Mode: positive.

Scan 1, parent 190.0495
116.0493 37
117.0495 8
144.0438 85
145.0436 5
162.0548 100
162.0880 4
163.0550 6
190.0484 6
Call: [M+H]+ of C10H7NO3, probably Kynurenic acid, O=C(O)c1cc(=O)c2ccccc2[nH]1. Class: Quinolines and derivatives. Estimated probability 0.78. Observed at 71 s.
Possible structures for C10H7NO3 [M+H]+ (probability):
Kynurenic acid, O=C(O)c1cc(=O)c2ccccc2[nH]1 (78%)
8-hydroxy-2-quinolinecarboxylic acid, O=C(O)c1ccc2cccc(O)c2n1 (5%)
not listed (17%)
Peak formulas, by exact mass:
116.0493 = C8H6N+
144.0438 = C9H6NO+
162.0548 = C9H8NO2+
190.0484 = C10H8NO3+ (precursor)

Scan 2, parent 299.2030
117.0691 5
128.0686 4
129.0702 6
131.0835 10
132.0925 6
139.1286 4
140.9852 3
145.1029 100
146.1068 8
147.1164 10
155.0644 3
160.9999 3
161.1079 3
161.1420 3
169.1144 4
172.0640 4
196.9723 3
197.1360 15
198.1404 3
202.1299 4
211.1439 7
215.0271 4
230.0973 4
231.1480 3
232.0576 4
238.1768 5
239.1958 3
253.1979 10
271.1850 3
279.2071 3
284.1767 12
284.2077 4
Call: Neutral losses: CH2O2 to 253.1979. By mass alone: 129.0702 C10H9+. Observed at 309 s.

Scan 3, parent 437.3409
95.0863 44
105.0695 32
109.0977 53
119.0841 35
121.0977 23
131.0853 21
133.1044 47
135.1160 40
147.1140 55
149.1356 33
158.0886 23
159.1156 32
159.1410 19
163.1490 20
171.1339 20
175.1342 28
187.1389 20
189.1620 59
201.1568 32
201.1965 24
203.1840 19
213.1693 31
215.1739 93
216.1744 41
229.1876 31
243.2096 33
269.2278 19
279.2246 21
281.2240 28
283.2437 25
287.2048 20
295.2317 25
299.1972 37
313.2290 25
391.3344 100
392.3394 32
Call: Neutral losses: CH2O2 to 391.3344. By mass alone: 163.1490 C12H19+, 131.0853 C10H11+, 105.0695 C8H9+, 95.0863 C7H11+. Observed at 365 s.

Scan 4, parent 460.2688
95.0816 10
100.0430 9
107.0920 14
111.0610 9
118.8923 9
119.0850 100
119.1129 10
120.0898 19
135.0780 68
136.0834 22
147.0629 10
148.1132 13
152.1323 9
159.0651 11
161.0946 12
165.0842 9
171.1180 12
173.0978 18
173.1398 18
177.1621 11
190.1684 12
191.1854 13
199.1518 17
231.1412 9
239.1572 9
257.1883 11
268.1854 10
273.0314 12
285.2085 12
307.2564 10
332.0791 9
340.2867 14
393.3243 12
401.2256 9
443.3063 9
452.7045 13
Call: Ion formula C26H38NO6+; adduct and structure open. A better scan would help confirm this. Observed at 325 s.

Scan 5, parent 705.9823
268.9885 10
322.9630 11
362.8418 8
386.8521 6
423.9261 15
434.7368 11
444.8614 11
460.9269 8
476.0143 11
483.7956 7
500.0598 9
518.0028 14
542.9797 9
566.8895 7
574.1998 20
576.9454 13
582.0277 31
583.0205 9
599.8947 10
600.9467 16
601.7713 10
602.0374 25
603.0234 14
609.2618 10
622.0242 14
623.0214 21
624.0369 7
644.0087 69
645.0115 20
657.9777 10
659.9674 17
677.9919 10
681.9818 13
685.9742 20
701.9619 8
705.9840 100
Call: Neutral losses: HF to 685.9742, CO to 677.9919, CH4S to 657.9777. Observed at 98 s.

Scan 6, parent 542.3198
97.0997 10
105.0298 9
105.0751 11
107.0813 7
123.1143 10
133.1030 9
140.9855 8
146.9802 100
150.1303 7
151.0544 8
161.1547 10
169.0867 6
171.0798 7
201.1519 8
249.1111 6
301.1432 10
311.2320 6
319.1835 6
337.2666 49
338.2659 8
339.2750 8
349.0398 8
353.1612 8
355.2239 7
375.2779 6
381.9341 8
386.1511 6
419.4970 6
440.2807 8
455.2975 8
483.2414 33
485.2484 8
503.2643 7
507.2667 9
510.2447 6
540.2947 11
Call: Ion formula probably C26H50NNaO7P+. A better scan would help confirm this. Observed at 346 s.

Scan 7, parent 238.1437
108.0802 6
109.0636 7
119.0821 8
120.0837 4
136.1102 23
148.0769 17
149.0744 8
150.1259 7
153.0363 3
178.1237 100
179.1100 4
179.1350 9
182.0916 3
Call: Likely formula C13H19NO3 ([M+H]+, ion C13H20NO3+). A better scan would help confirm this. Estimated probability 0.82. Observed at 282 s.
Peak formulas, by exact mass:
108.0802 = C7H10N+
148.0769 = C9H10NO+
178.1237 = C11H16NO+

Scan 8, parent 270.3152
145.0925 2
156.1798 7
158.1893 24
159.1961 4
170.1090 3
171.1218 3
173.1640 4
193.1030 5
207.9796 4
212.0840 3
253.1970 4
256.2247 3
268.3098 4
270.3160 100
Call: Ion formula C18H40N+; adduct and structure open. Observed at 348 s.

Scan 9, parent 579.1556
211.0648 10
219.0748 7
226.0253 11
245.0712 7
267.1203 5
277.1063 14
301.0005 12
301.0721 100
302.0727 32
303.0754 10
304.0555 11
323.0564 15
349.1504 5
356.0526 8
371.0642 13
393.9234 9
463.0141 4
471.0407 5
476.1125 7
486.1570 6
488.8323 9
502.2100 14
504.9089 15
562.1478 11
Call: Ion formula probably C36H30NaO2P2+. A better scan would help confirm this. Much of the strong signal is not assigned to this ion. Observed at 154 s.

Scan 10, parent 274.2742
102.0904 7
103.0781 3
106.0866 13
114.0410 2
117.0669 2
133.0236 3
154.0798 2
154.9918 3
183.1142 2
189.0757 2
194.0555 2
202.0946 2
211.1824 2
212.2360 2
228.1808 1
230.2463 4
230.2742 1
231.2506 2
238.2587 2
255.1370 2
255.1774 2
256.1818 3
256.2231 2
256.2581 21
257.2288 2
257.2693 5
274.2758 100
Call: Ion formula probably C16H36NO2+. Observed at 297 s.

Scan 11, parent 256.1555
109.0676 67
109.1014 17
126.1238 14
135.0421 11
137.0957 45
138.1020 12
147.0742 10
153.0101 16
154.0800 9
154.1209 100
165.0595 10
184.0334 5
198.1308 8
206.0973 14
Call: Ion formula probably C13H22NO4+. A better scan would help confirm this. Observed at 207 s.

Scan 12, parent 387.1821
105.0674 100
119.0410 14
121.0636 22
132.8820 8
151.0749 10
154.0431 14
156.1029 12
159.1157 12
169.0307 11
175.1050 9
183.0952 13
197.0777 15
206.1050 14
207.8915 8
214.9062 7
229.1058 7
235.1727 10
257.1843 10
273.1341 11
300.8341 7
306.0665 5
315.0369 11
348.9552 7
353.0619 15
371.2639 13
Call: Ion formula probably C22H27O6+. A better scan would help confirm this. Much of the strong signal is not assigned to this ion. Observed at 300 s.

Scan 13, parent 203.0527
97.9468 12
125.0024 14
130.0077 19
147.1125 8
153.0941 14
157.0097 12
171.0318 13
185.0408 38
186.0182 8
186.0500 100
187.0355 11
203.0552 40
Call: Tentatively Diphenylsulfoxide, [O-][S+](c1ccccc1)c1ccccc1 (C12H10OS, [M+H]+). Class: Benzene and substituted derivatives. Estimated probability 0.69. Observed at 249 s.
Possible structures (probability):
Diphenylsulfoxide, [O-][S+](c1ccccc1)c1ccccc1 as [M+H]+ (69%)
hydroxy(diphenyl)sulfanium, O[S+](c1ccccc1)c1ccccc1 as [M]+ (4%)
not listed (27%)
Peak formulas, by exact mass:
185.0408 = C12H9S+
186.0500 = C12H10S+•

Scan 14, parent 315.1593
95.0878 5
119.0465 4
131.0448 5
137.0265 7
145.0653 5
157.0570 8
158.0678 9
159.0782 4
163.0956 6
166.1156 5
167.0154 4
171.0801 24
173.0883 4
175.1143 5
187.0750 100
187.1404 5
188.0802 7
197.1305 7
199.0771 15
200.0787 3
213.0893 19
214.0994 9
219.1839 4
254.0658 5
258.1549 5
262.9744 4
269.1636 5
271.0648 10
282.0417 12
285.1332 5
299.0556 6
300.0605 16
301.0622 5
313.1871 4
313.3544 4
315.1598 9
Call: Likely formula C19H22O4 ([M+H]+, ion C19H23O4+). Estimated probability 0.84. Observed at 280 s.
Peak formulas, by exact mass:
145.0653 = C10H9O+
163.0956 = C7H15O4+
171.0801 = C12H11O+
187.0750 = C12H11O2+
315.1598 = C19H23O4+ (precursor)

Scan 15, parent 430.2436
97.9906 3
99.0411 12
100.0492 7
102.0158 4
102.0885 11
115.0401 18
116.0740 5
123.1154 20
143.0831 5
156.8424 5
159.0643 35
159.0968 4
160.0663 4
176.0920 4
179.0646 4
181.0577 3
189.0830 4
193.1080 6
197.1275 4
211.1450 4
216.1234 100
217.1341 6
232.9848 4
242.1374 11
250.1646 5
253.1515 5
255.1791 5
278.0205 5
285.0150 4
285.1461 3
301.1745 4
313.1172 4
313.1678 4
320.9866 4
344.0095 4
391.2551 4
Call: Ion formula probably C21H36NO8+. Estimated probability 0.84. Observed at 197 s.
Peak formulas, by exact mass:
115.0401 = C5H7O3+
159.0643 = C7H11O4+
193.1080 = C8H17O5+
216.1234 = C10H18NO4+
242.1374 = C12H20NO4+
250.1646 = C11H24NO5+

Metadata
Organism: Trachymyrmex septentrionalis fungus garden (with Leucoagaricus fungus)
Mass spectrometer: maXis
Health: healthy
Material: fungus garden
Extract: dichloromethane-methanol 2:1
Setting: North Carolina (colony collection site)
Method: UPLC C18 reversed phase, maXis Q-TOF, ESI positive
Latitude and longitude as deposited: 34.41 N, 78.98 W
Dataset: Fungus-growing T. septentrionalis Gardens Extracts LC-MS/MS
